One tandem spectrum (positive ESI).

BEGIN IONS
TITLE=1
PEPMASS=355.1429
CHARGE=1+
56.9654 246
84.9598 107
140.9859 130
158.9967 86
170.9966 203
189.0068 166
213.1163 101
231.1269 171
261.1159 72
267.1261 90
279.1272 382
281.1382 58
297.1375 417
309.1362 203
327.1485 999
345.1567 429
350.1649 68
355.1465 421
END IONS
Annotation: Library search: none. No formula scored well. Mass differences fit CO to 327.1485, CH2O2 to 309.1362. RT 8.7 min.

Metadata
Instrument: Q Exactive
Preparation in this study: Natural product library plates analysed by LC-MS/MS, Q Exactive, positive ionisation mode.
Sample: material: natural product library plate; method: Q Exactive, positive mode
Dataset: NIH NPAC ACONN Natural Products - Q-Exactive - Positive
